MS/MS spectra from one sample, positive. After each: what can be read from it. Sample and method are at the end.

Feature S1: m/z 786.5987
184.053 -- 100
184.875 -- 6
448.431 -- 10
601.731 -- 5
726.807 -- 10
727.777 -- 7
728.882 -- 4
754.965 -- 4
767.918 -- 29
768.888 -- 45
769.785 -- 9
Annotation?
Best ion formula, uncertain: C44H85NO8P+. Elutes at 4018 s.

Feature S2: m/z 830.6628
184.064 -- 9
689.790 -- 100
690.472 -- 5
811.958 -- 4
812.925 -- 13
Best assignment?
Best ion formula, uncertain: C47H93NO8P+. Much of the strong signal is not assigned to this ion. Elutes at 4045 s.

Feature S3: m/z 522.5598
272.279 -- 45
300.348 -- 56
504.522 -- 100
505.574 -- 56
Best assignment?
Best ion formula, uncertain: C35H72NO+. Elutes at 4070 s.

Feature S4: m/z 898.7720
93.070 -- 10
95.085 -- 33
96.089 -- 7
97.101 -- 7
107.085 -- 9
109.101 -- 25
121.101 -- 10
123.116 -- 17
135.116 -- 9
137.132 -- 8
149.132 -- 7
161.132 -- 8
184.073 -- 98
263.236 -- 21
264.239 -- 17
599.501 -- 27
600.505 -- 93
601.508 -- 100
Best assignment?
Fragments with one fitting formula: 161.132 C12H17+, 149.132 C11H17+, 137.132 C10H17+, 135.116 C10H15+, 123.116 C9H15+, 121.101 C9H13+, 109.101 C8H13+, 107.085 C8H11+, 97.101 C7H13+, 95.085 C7H11+, 93.070 C7H9+. Elutes at 4153 s.

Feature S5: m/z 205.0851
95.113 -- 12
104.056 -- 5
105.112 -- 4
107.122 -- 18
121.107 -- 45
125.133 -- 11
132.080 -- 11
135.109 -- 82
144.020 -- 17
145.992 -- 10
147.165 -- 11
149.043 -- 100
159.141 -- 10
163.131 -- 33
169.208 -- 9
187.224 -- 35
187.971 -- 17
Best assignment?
Composition C12H13O3+; not identified further. This scan alone may not settle the call. Much of the strong signal is not assigned to this ion. Elutes at 4319 s.

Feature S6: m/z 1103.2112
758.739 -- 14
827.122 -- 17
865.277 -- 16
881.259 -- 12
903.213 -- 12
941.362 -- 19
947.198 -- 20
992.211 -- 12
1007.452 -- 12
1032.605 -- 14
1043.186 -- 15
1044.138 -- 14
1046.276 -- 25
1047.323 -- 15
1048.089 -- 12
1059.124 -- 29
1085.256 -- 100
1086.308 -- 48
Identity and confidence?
Mass differences fit C3H9N to 1044.138, C2H4O2 to 1043.186. Elutes at 4540 s.

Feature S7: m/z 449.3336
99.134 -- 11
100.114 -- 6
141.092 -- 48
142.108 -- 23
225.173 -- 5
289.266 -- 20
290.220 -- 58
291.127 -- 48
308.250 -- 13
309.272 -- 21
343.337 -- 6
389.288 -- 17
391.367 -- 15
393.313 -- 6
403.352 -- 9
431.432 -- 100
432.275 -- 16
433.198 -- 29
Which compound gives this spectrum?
Fragments with one fitting formula: 142.108 C5H12N5+, 141.092 C8H13O2+. Elutes at 4687 s.

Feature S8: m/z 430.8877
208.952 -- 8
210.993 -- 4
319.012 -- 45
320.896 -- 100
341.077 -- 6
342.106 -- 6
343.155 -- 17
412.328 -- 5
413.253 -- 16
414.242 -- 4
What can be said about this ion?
Likely inorganic or metal-containing ion. This scan alone may not settle the call. Elutes at 4985 s.

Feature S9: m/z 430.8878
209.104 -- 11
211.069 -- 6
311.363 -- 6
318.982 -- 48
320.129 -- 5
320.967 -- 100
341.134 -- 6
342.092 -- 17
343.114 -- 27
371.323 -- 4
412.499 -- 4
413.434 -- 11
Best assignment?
Likely inorganic or metal-containing ion. This scan alone may not settle the call. Elutes at 5254 s.

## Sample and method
Organism: Homo sapiens
Acquired on: LTQ Orbitrap Velos
Material: primary lung fibroblasts
Time: 0 h
Method: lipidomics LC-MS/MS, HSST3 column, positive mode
Treatment: mock infection (control)
Data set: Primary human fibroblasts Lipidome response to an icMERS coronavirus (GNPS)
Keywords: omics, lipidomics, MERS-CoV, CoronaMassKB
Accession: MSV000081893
